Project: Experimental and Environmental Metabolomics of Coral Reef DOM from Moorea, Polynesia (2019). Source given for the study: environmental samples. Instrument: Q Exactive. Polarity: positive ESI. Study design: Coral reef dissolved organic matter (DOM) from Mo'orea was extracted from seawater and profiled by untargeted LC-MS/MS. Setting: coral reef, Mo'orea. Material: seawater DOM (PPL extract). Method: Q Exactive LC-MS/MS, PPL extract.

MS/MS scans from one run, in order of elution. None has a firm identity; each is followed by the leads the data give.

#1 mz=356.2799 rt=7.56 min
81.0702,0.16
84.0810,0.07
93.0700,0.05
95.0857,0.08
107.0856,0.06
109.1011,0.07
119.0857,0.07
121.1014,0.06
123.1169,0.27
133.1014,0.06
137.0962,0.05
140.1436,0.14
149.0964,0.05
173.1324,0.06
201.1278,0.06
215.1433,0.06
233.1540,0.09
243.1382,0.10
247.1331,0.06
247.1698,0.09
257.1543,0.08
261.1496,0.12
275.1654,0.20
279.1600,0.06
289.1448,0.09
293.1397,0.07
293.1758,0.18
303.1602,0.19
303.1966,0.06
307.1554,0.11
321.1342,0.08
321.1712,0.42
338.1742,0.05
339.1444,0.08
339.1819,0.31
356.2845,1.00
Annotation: Small ions: 149.0964 C10H13O+, 140.1436 C9H18N+, 137.0962 C9H13O+, 133.1014 C10H13+, 123.1169 C9H15+, 121.1014 C9H13+, 119.0857 C9H11+, 109.1011 C8H13+, 107.0856 C8H11+, 95.0857 C7H11+, 93.0700 C7H9+, 84.0810 C5H10N+, 81.0702 C6H9+. Commonly read as 84.0810 (lysine or pipecolate immonium), though other structures fit.

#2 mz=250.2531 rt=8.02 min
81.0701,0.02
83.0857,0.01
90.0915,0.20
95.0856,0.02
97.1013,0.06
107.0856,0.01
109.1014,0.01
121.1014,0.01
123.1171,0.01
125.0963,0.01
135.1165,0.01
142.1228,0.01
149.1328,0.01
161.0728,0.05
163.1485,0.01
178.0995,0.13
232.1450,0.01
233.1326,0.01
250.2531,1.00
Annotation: Ion formula C17H32N+; adduct and structure open. May be an in-source fragment.

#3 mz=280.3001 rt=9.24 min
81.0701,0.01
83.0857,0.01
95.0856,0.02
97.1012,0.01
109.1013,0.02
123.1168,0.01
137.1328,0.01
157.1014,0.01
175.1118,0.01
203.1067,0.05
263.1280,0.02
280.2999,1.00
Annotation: Ion formula C19H38N+; adduct and structure open. Estimated probability 0.98.
Assigned peaks: 81.0701: C6H9+ | 83.0857: C6H11+ | 95.0856: C7H11+ | 97.1012: C7H13+ | 109.1013: C8H13+ | 123.1168: C9H15+ | 137.1328: C10H17+ | 280.2999: C19H38N+ precursor

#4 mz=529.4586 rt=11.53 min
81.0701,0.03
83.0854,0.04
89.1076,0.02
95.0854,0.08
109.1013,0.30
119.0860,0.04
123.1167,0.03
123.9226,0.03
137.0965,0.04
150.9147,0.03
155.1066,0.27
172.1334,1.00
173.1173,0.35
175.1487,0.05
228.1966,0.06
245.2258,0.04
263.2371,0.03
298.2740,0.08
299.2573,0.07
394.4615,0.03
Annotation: Best ion formula, uncertain: C30H61N2O5+. This ion alone may not settle the call. Estimated probability 0.78.
Assigned peaks: 95.0854: C7H11+ | 109.1013: C8H13+ | 155.1066: C9H15O2+ | 172.1334: C9H18NO2+ | 173.1173: C9H17O3+ | 175.1487: C13H19+ | 228.1966: C13H26NO2+ | 298.2740: C18H36NO2+

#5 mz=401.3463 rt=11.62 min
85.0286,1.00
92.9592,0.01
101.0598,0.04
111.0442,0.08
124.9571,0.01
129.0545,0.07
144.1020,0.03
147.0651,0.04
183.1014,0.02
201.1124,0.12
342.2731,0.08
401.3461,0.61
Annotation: Small ions: 129.0545 C6H9O3+, 111.0442 C6H7O2+, 85.0286 C4H5O2+.
